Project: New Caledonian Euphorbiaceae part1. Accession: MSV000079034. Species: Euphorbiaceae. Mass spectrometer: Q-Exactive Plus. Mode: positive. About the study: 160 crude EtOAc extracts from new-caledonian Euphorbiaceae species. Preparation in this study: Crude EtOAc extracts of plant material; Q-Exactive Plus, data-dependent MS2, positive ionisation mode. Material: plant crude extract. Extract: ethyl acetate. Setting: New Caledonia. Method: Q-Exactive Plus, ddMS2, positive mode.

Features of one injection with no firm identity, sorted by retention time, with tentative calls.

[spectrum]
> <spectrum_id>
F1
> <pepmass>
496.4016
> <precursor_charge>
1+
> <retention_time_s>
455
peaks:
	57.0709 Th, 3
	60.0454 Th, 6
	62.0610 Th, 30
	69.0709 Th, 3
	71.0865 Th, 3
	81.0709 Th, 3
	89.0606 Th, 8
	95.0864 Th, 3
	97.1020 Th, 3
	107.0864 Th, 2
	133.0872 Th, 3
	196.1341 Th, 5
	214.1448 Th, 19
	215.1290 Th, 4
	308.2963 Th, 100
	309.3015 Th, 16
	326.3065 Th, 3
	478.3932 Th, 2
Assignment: Fragments with one fitting formula: 89.0606 C4H9O2+.

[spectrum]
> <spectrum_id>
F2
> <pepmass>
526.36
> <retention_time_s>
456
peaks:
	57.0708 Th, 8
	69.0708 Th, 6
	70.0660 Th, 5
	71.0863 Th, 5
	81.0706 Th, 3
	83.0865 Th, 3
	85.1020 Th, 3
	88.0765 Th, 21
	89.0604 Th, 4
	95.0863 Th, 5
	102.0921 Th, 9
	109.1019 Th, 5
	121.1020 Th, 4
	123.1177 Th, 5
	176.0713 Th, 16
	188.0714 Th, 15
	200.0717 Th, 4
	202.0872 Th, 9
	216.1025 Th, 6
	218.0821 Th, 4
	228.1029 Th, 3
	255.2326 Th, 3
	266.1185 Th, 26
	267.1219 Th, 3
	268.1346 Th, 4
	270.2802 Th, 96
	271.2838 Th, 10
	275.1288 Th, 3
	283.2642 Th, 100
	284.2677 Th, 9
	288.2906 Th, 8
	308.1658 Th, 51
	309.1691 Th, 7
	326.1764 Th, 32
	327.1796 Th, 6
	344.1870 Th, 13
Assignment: Fragments with one fitting formula: 102.0921 C5H12NO+, 95.0863 C7H11+, 88.0765 C4H10NO+, 70.0660 C4H8N+, 69.0708 C5H9+, 57.0708 C4H9+.

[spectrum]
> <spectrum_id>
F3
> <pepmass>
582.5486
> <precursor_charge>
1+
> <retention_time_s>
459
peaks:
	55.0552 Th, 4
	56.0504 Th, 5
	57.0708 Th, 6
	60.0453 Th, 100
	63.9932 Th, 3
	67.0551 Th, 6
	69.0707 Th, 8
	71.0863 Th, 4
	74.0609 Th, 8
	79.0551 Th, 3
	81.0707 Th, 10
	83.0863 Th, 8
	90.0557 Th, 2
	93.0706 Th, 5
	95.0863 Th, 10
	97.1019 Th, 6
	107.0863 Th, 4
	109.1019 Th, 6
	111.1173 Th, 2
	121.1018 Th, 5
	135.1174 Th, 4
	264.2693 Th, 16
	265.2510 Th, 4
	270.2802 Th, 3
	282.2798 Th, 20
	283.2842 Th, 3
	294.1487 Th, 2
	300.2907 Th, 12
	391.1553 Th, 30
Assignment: Fragments with one fitting formula: 109.1019 C8H13+, 97.1019 C7H13+, 95.0863 C7H11+, 83.0863 C6H11+, 81.0707 C6H9+, 74.0609 C3H8NO+, 69.0707 C5H9+, 67.0551 C5H7+, 60.0453 C2H6NO+, 57.0708 C4H9+, 56.0504 C3H6N+.

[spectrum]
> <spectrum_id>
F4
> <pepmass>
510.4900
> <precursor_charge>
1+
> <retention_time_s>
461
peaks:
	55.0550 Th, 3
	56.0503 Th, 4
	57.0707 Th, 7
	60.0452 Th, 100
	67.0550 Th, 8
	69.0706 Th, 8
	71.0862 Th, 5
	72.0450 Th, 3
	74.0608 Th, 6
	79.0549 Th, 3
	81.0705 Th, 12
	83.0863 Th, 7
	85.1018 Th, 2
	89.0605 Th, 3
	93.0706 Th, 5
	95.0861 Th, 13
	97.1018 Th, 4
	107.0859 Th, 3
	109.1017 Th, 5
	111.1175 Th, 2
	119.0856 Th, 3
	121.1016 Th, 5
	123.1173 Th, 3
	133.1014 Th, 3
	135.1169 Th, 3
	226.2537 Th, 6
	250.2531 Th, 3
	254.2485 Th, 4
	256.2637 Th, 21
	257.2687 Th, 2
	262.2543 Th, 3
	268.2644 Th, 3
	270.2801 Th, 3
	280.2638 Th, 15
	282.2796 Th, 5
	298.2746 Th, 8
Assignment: Fragments with one fitting formula: 109.1017 C8H13+, 95.0861 C7H11+, 83.0863 C6H11+, 81.0705 C6H9+, 74.0608 C3H8NO+, 71.0862 C5H11+, 69.0706 C5H9+, 67.0550 C5H7+, 60.0452 C2H6NO+, 57.0707 C4H9+.

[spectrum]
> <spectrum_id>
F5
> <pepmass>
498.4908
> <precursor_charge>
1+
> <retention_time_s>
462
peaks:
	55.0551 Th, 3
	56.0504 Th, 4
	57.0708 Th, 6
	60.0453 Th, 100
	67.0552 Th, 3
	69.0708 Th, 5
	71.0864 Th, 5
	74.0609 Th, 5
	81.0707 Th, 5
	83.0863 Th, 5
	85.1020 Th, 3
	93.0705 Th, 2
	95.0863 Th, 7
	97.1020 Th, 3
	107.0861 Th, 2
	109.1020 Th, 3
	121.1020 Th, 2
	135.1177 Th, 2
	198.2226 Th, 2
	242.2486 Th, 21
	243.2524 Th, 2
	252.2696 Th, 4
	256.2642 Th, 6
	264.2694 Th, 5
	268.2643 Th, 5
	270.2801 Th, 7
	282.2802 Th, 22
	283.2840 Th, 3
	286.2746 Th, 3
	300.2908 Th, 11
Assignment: Fragments with one fitting formula: 95.0863 C7H11+, 83.0863 C6H11+, 81.0707 C6H9+, 60.0453 C2H6NO+, 57.0708 C4H9+.

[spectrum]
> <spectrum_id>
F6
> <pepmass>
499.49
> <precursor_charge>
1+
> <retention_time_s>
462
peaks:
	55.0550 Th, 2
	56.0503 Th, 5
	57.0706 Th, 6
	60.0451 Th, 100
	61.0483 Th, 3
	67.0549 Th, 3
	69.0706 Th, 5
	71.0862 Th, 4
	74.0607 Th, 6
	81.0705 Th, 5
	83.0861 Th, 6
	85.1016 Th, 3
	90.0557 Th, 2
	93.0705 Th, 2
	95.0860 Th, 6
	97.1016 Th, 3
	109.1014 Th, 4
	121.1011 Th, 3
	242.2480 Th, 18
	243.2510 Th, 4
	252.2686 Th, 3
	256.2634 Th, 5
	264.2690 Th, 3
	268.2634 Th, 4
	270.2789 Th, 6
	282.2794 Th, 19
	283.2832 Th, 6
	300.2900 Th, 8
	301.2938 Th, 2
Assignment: Fragments with one fitting formula: 95.0860 C7H11+, 83.0861 C6H11+, 81.0705 C6H9+, 74.0607 C3H8NO+, 60.0451 C2H6NO+, 57.0706 C4H9+, 56.0503 C3H6N+.

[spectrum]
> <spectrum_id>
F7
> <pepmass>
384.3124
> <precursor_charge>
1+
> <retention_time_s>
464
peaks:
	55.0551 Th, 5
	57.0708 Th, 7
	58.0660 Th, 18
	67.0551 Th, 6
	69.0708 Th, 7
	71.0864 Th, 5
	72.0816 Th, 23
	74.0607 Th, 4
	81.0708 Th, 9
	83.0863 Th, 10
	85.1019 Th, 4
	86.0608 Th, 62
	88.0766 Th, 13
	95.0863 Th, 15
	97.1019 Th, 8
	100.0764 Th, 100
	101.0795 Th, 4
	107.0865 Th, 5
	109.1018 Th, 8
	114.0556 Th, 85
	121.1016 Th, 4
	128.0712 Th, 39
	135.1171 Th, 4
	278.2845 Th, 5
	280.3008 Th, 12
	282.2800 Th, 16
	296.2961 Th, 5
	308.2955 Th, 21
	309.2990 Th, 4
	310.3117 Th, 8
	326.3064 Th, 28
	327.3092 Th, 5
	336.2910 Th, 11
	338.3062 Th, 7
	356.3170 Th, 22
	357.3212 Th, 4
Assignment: Fragments with one fitting formula: 128.0712 C6H10NO2+, 114.0556 C5H8NO2+, 109.1018 C8H13+, 107.0865 C8H11+, 100.0764 C5H10NO+, 97.1019 C7H13+, 95.0863 C7H11+, 88.0766 C4H10NO+, 86.0608 C4H8NO+, 83.0863 C6H11+, 81.0708 C6H9+, 72.0816 C4H10N+, 71.0864 C5H11+, 69.0708 C5H9+, 67.0551 C5H7+, 58.0660 C3H8N+.

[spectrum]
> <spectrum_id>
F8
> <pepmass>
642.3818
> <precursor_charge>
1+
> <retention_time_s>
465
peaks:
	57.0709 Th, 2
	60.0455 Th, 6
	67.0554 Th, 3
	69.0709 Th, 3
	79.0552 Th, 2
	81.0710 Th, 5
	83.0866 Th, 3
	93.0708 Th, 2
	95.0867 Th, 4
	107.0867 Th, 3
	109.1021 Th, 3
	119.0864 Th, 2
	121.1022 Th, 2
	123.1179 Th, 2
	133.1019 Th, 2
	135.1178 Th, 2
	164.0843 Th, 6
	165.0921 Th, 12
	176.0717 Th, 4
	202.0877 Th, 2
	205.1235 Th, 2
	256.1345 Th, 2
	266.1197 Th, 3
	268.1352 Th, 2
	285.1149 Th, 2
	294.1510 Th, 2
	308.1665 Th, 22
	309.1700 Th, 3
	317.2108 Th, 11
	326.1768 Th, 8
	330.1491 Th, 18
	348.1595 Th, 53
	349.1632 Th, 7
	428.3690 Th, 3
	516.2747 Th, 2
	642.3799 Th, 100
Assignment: Fragments with one fitting formula: 165.0921 C10H13O2+, 109.1021 C8H13+.

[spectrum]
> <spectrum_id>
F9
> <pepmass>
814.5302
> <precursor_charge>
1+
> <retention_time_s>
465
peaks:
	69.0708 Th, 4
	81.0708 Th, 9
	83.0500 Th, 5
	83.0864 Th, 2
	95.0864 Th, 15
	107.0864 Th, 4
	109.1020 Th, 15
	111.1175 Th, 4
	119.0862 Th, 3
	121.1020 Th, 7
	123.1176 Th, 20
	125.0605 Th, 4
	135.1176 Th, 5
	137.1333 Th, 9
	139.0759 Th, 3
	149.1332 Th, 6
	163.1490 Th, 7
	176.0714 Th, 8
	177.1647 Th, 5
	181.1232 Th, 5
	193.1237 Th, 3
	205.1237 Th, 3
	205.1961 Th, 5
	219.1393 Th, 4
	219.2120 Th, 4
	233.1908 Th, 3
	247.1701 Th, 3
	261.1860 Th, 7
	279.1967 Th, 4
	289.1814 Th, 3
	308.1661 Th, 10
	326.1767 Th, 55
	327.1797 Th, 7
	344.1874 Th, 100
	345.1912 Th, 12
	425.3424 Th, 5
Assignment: Fragments with one fitting formula: 163.1490 C12H19+, 149.1332 C11H17+, 137.1333 C10H17+, 123.1176 C9H15+, 109.1020 C8H13+, 95.0864 C7H11+, 81.0708 C6H9+.

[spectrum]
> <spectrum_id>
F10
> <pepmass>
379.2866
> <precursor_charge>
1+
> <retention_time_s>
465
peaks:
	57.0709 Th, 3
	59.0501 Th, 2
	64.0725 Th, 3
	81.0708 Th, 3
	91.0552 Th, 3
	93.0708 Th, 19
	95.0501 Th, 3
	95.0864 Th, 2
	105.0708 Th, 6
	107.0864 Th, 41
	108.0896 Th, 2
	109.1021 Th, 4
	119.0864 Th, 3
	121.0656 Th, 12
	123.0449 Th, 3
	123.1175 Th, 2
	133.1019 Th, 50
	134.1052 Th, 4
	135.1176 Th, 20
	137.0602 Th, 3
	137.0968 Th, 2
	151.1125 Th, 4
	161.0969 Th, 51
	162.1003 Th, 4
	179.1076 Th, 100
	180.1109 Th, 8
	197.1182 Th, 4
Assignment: Fragments with one fitting formula: 135.1176 C10H15+, 133.1019 C10H13+, 121.0656 C8H9O+, 107.0864 C8H11+, 105.0708 C8H9+, 93.0708 C7H9+.

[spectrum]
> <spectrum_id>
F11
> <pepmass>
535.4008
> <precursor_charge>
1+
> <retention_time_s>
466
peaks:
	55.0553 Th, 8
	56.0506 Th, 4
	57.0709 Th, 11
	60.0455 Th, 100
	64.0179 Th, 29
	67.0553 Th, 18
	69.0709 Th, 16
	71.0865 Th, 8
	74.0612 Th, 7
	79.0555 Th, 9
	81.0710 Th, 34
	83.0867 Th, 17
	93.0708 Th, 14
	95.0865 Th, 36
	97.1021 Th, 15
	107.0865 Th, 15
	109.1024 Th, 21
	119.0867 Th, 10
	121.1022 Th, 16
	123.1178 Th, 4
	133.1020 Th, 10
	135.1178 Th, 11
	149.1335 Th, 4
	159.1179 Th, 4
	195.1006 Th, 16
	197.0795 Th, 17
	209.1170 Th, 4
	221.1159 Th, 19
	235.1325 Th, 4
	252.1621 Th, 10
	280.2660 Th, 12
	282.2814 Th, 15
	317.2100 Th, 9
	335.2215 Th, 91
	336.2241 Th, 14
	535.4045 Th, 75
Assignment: Fragments with one fitting formula: 135.1178 C10H15+, 133.1020 C10H13+, 107.0865 C8H11+, 97.1021 C7H13+, 95.0865 C7H11+, 93.0708 C7H9+, 71.0865 C5H11+, 64.0179 C4H2N+.

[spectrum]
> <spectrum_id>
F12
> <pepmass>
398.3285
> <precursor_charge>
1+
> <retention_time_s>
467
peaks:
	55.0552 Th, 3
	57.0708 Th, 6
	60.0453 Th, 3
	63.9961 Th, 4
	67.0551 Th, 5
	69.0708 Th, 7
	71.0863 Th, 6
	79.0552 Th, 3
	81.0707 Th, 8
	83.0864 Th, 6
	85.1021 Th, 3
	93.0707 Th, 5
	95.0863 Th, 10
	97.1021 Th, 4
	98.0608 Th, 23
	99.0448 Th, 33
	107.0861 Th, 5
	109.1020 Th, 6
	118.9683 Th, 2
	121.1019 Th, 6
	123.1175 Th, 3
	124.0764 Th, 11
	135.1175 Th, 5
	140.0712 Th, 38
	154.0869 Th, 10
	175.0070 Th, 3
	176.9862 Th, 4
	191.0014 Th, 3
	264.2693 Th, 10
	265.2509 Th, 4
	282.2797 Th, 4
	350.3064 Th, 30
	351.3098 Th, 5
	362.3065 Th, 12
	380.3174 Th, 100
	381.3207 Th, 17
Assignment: Fragments with one fitting formula: 154.0869 C8H12NO2+, 140.0712 C7H10NO2+, 124.0764 C7H10NO+, 109.1020 C8H13+, 107.0861 C8H11+, 99.0448 C5H7O2+, 98.0608 C5H8NO+, 95.0863 C7H11+, 83.0864 C6H11+, 81.0707 C6H9+, 71.0863 C5H11+, 69.0708 C5H9+, 67.0551 C5H7+, 57.0708 C4H9+.

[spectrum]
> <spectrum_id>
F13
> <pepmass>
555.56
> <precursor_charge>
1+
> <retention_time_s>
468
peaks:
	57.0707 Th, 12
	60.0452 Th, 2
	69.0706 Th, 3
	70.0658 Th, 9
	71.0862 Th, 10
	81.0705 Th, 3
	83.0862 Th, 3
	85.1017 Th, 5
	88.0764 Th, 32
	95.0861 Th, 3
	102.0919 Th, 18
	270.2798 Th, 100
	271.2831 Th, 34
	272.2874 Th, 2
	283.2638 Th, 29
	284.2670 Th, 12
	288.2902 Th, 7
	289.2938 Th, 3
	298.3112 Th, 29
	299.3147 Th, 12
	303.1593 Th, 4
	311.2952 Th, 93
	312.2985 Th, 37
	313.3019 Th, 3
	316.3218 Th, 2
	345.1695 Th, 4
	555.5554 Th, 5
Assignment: Fragments with one fitting formula: 102.0919 C5H12NO+, 88.0764 C4H10NO+, 71.0862 C5H11+, 70.0658 C4H8N+, 57.0707 C4H9+.

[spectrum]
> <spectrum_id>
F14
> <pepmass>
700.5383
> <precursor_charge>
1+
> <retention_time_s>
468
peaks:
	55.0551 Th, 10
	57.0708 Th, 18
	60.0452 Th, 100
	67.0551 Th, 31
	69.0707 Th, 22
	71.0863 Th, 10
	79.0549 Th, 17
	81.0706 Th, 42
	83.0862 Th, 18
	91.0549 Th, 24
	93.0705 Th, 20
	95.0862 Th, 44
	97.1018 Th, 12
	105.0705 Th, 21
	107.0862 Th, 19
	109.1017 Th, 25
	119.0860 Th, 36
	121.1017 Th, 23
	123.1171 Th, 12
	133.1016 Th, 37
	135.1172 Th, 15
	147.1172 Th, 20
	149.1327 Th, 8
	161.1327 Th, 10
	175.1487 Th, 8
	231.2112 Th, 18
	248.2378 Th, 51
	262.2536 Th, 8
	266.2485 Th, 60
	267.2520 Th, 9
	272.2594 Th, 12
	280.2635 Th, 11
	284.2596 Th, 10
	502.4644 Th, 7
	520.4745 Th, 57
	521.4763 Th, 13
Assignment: Fragments with one fitting formula: 161.1327 C12H17+, 149.1327 C11H17+, 147.1172 C11H15+, 135.1172 C10H15+, 133.1016 C10H13+, 123.1171 C9H15+, 119.0860 C9H11+, 109.1017 C8H13+, 107.0862 C8H11+, 105.0705 C8H9+, 97.1018 C7H13+, 95.0862 C7H11+, 93.0705 C7H9+, 91.0549 C7H7+, 83.0862 C6H11+, 81.0706 C6H9+, 79.0549 C6H7+, 71.0863 C5H11+, 69.0707 C5H9+, 67.0551 C5H7+, 60.0452 C2H6NO+, 57.0708 C4H9+, 55.0551 C4H7+. Possible markers: 91.0549 (benzyl or tropylium).

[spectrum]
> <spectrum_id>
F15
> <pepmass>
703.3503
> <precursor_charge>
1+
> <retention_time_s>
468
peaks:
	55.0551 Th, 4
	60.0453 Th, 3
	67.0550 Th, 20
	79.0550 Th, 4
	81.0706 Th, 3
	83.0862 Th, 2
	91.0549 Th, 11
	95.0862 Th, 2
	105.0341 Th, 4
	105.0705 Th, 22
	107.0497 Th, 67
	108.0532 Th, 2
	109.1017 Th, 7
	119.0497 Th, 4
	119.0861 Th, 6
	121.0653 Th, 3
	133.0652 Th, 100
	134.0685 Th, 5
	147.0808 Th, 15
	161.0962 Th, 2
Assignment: Fragments with one fitting formula: 119.0861 C9H11+, 109.1017 C8H13+, 107.0497 C7H7O+, 105.0705 C8H9+, 91.0549 C7H7+, 67.0550 C5H7+.

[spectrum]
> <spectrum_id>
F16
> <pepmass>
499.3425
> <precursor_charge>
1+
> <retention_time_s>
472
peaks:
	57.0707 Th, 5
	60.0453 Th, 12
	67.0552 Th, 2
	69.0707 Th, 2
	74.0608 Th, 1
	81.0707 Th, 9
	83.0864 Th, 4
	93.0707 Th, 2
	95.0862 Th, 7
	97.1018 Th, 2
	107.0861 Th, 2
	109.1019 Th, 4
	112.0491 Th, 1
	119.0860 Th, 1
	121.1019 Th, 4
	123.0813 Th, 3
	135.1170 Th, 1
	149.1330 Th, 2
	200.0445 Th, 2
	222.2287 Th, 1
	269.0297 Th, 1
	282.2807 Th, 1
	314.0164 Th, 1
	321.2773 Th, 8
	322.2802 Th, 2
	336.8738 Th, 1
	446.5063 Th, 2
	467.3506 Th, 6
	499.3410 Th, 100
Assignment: Fragments with one fitting formula: 149.1330 C11H17+, 135.1170 C10H15+, 123.0813 C8H11O+, 119.0860 C9H11+, 109.1019 C8H13+, 107.0861 C8H11+, 97.1018 C7H13+, 95.0862 C7H11+, 93.0707 C7H9+, 83.0864 C6H11+, 81.0707 C6H9+, 74.0608 C3H8NO+, 69.0707 C5H9+, 67.0552 C5H7+, 60.0453 C2H6NO+, 57.0707 C4H9+.
